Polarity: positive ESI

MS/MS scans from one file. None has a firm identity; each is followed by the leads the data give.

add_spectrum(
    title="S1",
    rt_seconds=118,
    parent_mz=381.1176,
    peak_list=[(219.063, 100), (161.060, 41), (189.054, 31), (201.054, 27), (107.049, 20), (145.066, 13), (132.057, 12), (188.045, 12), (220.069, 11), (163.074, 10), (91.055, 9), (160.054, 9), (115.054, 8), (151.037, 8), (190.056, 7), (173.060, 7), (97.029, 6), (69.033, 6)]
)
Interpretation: Losses from the precursor: C6H12O6 to 201.054. Fragments with one fitting formula: 91.055 C7H7+. Formula: undetermined. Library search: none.

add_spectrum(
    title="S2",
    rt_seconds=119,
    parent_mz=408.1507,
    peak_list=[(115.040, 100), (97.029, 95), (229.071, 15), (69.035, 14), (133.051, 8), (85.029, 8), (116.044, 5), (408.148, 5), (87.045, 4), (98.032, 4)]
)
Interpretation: Ion C16H26NO11+, likely [M+NH4]+ of C16H22O11; structure open.
Peak assignments: 408.148 C16H26NO11+ precursor; 229.071 C10H13O6+; 133.051 C5H9O4+; 115.040 C5H7O3+; 97.029 C5H5O2+; 87.045 C4H7O2+; 85.029 C4H5O2+; 69.035 C4H5O+

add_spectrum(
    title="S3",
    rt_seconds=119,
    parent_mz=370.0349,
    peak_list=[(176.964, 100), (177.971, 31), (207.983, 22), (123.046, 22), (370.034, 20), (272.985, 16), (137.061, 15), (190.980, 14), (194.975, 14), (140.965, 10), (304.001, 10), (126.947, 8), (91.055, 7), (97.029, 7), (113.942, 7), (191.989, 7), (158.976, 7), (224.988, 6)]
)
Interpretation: Likely inorganic or metal-containing ion.

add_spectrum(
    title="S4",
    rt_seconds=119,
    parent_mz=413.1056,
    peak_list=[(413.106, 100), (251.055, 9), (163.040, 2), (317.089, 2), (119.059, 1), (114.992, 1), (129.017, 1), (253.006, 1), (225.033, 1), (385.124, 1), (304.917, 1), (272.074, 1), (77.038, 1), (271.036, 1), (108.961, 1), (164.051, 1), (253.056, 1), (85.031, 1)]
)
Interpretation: Best ion formula, uncertain: C16H22NaO11+.
Peak assignments: 413.106 C16H22NaO11+ precursor; 317.089 C13H17O9+; 251.055 C10H12NaO6+; 163.040 C9H7O3+; 129.017 C3H6NaO4+; 77.038 C6H5+

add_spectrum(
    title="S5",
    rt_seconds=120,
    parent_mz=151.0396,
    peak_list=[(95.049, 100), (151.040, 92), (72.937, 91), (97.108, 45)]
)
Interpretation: Ion C8H7O3+, likely [M+H]+ of C8H6O3; structure open.

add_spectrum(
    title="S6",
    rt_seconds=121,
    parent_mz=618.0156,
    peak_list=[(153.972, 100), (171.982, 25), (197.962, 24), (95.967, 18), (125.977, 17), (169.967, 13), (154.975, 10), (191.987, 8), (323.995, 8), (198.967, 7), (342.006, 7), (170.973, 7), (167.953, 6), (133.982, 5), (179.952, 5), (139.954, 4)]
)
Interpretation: Likely inorganic or metal-containing ion.

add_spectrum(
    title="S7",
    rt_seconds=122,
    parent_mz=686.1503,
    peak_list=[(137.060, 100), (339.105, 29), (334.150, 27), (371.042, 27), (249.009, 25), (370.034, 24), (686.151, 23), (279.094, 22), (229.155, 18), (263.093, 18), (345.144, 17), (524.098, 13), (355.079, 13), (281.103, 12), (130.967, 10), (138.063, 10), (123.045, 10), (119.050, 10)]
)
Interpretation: Losses from the precursor: C6H10O5 to 524.098. Formula: undetermined. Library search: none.

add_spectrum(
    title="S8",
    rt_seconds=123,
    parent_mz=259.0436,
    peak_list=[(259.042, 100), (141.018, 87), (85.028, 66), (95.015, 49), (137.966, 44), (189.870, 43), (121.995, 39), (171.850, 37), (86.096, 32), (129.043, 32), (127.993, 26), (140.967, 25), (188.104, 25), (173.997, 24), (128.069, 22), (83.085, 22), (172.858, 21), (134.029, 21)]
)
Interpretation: Formula: undetermined. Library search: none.

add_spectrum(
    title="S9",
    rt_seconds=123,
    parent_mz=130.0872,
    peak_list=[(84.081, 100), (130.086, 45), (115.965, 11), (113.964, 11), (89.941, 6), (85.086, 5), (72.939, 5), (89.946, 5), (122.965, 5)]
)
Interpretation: Best ion formula, uncertain: C6H12NO2+.
Peak assignments: 130.086 C6H12NO2+ precursor; 84.081 C5H10N+

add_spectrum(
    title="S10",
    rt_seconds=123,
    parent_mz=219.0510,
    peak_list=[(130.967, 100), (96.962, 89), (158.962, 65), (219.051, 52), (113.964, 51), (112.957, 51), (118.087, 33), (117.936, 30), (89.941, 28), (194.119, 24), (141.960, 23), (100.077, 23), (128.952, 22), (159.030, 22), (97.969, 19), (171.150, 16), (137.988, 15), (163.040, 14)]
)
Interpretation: Losses from the precursor: C2H4O2 to 159.030. Formula: undetermined. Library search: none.

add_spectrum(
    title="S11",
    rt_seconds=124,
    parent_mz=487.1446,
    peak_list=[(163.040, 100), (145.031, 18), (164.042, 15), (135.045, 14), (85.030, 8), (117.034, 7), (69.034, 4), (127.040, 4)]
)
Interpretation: Tentatively 6-Caffeoylsucrose, O=C(C=Cc1ccc(O)c(O)c1)OCC1OC(OC2(CO)OC(CO)C(O)C2O)C(O)C(O)C1O or a related isomer (C21H28O14, [M+H-H2O]+). Likely class: Cinnamic acids and derivatives.
Peak assignments: 163.040 C9H7O3+; 135.045 C8H7O2+; 127.040 C6H7O3+; 117.034 C8H5O+; 85.030 C4H5O2+; 69.034 C4H5O+

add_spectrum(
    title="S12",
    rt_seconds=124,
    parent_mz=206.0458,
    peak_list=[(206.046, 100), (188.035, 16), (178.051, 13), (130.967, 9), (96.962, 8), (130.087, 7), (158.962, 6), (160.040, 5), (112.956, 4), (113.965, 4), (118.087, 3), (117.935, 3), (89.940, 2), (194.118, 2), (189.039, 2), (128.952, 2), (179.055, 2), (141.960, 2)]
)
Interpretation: Ion C10H8NO4+, likely [M+H]+ of C10H7NO4; structure open.

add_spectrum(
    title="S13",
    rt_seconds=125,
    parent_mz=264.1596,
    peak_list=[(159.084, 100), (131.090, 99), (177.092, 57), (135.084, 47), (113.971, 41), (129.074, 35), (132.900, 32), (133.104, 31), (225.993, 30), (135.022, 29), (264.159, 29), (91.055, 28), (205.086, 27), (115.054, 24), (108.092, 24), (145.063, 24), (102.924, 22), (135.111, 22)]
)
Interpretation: Best ion formula, uncertain: C15H22NO3+. Much of the strong signal is not assigned to this ion.

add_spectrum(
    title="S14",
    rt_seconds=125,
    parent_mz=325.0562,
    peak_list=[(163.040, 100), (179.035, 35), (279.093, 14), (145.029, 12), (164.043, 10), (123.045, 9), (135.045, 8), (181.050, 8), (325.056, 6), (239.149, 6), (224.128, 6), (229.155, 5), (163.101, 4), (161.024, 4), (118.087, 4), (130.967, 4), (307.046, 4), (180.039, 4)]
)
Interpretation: Ion C14H13O9+, likely [M+H]+ of C14H12O9; structure open. Likely class: Cinnamic acids and derivatives.
Peak assignments: 325.056 C14H13O9+ precursor; 307.046 C14H11O8+; 181.050 C9H9O4+; 179.035 C9H7O4+; 163.040 C9H7O3+; 161.024 C9H5O3+; 145.029 C9H5O2+; 135.045 C8H7O2+; 123.045 C7H7O2+

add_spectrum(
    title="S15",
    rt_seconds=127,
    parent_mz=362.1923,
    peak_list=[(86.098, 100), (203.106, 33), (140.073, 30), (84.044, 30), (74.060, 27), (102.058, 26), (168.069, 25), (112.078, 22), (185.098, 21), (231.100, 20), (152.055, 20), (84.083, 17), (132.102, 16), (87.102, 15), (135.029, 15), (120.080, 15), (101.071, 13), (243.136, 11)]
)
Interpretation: Tentatively Thr-Glu-Ile, CCC(C)C(NC(=O)C(CCC(=O)O)NC(=O)C(N)C(C)O)C(=O)O or a related isomer (C15H27N3O7, [M+H]+). Likely class: Polypeptides.
Peak assignments: 243.136 C11H19N2O4+; 231.100 C9H15N2O5+; 203.106 C13H15O2+; 185.098 C13H13O+; 168.069 C11H8N2+•; 152.055 C4H10NO5+; 140.073 C7H10NO2+; 135.029 C4H7O5+; 132.102 C6H14NO2+; 120.080 C8H10N+; 101.071 C4H9N2O+; 86.098 C5H12N+; 84.044 C4H6NO+; 74.060 C3H8NO+
Chance of each structure for C15H27N3O7 [M+H]+: Thr-Glu-Leu, CC(C)CC(NC(=O)C(CCC(=O)O)NC(=O)C(N)C(C)O)C(=O)O (0.25); Thr-Glu-Ile, CCC(C)C(NC(=O)C(CCC(=O)O)NC(=O)C(N)C(C)O)C(=O)O (0.09); other (0.66)

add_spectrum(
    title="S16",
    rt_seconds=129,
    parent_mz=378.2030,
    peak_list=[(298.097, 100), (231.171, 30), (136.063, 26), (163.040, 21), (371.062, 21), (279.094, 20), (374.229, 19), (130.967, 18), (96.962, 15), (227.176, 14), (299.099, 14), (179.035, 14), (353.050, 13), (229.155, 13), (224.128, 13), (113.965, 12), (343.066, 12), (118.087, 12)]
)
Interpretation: Fragments with one fitting formula: 118.087 C5H12NO2+. Formula: undetermined. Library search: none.

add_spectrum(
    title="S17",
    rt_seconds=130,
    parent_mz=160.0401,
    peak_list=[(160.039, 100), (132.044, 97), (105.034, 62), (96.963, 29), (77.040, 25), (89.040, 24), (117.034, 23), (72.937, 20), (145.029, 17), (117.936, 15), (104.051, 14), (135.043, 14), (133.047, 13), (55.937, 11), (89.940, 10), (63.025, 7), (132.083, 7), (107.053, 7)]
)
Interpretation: Best ion formula, uncertain: C9H6NO2+.
Peak assignments: 160.039 C9H6NO2+ precursor; 132.044 C8H6NO+; 117.034 C8H5O+; 105.034 C7H5O+; 104.051 C7H6N+; 89.040 C7H5+; 77.040 C6H5+

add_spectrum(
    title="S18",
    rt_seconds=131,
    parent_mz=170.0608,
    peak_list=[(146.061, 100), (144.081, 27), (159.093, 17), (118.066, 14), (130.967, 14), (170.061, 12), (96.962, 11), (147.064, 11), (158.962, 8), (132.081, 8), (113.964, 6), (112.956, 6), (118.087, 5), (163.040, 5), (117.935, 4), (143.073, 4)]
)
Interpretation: Best ion formula, uncertain: C11H8NO+.

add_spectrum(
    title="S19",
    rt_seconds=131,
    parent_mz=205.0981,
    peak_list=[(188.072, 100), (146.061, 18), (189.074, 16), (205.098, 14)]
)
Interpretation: [M+H]+ of C11H12N2O2, probably Tryptophan, NC(Cc1c[nH]c2ccccc12)C(=O)O. Likely class: Indoles and derivatives.
Peak assignments: 205.098 C11H13N2O2+ precursor; 188.072 C11H10NO2+; 146.061 C9H8NO+
Chance of each structure for C11H12N2O2 [M+H]+: Tryptophan, NC(Cc1c[nH]c2ccccc12)C(=O)O (0.78); other (0.22)

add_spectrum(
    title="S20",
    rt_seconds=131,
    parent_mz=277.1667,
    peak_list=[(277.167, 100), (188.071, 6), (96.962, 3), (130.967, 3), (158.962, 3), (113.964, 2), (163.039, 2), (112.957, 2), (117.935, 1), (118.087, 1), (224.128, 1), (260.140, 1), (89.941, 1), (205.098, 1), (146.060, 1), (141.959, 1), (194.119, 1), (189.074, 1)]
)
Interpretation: Composition C14H21N4O2+; not identified further. A better scan would help confirm this.

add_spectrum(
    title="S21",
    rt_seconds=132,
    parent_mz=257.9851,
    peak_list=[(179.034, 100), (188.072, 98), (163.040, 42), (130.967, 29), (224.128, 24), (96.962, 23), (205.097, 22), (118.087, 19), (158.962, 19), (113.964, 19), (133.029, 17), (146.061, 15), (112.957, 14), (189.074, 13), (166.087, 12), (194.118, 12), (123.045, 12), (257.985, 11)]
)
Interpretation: Formula: undetermined. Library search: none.

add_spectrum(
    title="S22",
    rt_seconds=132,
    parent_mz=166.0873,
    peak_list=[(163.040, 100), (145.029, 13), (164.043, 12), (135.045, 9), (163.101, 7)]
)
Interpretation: Best ion formula, uncertain: C9H12NO2+. A better scan would help confirm this. Much of the strong signal is not assigned to this ion.

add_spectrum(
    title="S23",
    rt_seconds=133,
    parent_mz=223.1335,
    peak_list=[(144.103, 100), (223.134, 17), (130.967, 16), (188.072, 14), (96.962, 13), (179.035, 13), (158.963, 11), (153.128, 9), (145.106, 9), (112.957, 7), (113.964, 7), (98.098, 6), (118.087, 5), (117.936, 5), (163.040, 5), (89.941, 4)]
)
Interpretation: Composition C13H19O3+; not identified further. A better scan would help confirm this. Much of the strong signal is not assigned to this ion.

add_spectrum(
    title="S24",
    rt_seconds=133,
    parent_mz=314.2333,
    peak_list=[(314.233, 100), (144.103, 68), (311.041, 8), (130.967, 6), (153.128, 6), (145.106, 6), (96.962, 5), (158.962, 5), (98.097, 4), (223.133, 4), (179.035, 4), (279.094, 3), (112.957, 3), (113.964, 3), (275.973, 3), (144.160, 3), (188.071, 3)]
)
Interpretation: Best ion formula, uncertain: C17H32NO4+.
Peak assignments: 314.233 C17H32NO4+ precursor; 153.128 C10H17O+; 144.103 C7H14NO2+; 98.097 C6H12N+

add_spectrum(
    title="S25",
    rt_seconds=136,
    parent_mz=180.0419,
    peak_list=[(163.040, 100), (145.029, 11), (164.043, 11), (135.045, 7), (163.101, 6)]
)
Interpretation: Tentative formulas, best first: C5H11NO4P+ (61% of fragment height); C7H6N3O3+ (36% of fragment height). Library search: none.
